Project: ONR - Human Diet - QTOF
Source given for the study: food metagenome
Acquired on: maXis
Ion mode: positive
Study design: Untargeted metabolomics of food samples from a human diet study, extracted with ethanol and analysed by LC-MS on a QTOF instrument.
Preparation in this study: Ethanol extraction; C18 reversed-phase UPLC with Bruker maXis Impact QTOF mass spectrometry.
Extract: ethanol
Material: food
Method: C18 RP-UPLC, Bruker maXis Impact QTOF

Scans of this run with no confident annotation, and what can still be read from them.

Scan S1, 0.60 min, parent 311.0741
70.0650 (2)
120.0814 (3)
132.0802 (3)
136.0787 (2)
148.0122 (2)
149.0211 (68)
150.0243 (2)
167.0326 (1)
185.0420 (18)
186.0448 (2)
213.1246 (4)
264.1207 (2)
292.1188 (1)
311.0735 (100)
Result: Neutral losses: C6H10O5 to 149.0211. C12H16NaO8+; most likely C12H16O8 as [M+Na]+. No structure assigned. A better scan would help confirm this.
Structure candidates for C12H16O8 [M+Na]+, most likely first: 12% Cc1occc(=O)c1OC1OC(CO)C(O)C(O)C1O; 4% Glucosylisomaltol, CC(=O)c1occc1OC1OC(CO)C(O)C(O)C1O; 84% something else

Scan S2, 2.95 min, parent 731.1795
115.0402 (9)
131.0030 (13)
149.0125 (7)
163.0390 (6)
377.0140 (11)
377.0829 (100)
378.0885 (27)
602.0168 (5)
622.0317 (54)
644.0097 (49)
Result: Best ion formula, uncertain: C32H36NaO18+.

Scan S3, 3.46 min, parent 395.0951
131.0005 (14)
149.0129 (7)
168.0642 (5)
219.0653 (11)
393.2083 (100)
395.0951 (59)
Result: Best ion formula, uncertain: C16H20NaO10+. Another ion of the same compound would help confirm this. Much of the strong signal is not assigned to this ion.

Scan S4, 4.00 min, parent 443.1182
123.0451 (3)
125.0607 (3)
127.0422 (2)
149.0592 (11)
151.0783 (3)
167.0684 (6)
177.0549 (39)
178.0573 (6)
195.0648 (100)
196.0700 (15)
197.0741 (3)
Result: C19H23O12+; most likely C19H22O12 as [M+H]+. No structure assigned.
Structure candidates for C19H22O12 [M+H]+, most likely first: 20% C=CC1C2=CCOC(=O)C2=COC1OC1OC(COC(=O)CC(=O)O)C(O)C(O)C1O (in silico); 80% something else

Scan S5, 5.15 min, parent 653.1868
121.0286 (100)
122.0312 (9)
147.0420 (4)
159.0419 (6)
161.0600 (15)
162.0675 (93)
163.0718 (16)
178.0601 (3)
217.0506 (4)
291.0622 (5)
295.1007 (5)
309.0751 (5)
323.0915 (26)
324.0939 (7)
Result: Best ion formula, uncertain: C33H33O14+.

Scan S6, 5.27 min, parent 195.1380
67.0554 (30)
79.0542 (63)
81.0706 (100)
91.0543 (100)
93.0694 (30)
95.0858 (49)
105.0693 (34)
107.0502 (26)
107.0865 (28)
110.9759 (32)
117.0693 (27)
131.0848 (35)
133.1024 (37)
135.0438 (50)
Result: Best ion formula, uncertain: C12H19O2+. This spectrum alone may not be enough to confirm it.

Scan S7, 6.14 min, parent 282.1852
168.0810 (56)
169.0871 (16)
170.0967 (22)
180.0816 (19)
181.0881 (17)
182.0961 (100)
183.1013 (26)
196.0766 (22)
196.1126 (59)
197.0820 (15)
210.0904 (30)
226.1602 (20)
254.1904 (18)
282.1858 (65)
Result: Neutral losses: CO to 254.1904. C19H24NO+; most likely C19H23NO as [M+H]+. No structure assigned.

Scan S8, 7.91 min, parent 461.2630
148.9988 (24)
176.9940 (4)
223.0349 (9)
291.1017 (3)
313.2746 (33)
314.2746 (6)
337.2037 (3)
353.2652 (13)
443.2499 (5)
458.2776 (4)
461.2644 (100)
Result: Main product ions: 313.2746 C19H37O3+, 223.0349 C5H13NaO6P+. [M+Na]+ of C21H43O7P; a weak lead is CCCCCCCCCCCCCCCC(=O)OCC(O)COP(=O)(O)OCC or something close to it.

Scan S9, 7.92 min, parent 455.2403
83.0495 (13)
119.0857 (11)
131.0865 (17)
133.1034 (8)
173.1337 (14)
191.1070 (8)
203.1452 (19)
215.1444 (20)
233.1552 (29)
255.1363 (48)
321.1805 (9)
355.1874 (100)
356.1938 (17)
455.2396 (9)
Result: Low-mass fragments fit 119.0857 C9H11+, 83.0495 C5H7O+. No confident formula. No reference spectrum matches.

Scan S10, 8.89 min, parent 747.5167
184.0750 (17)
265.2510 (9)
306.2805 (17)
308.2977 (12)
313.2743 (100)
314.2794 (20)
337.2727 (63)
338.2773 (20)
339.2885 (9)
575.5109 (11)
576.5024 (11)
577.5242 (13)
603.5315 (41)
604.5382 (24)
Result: Composition C40H76O10P+; not identified further. A better scan would help confirm this.

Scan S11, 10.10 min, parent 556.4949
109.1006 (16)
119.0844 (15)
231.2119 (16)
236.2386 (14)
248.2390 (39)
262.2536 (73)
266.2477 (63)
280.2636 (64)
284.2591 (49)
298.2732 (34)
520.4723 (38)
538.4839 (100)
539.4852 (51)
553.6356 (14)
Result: Neutral losses: H2O to 538.4839. C33H66NO5+; most likely C33H65NO5 as [M+H]+. No structure assigned. Likely class: Sphingolipids.

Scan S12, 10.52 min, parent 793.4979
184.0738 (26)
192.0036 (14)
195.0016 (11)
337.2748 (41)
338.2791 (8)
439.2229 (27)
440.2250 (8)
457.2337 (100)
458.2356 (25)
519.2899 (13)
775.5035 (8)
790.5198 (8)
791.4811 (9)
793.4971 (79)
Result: Peaks explained: 457.2337 C21H39NaO7P+, 439.2229 C21H37NaO6P+, 337.2748 C21H37O3+. Best ion formula, uncertain: C42H75NaO10P+.

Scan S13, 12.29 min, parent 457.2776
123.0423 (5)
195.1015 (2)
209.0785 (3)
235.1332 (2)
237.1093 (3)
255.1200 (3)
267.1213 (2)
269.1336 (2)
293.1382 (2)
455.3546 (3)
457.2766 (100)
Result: Best ion formula, uncertain: C22H42NaO8+.

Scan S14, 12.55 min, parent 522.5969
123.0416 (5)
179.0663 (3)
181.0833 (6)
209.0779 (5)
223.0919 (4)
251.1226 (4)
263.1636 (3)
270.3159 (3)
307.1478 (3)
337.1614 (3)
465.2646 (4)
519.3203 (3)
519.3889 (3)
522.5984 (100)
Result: Best ion formula, uncertain: C36H76N+. A better scan would help confirm this.
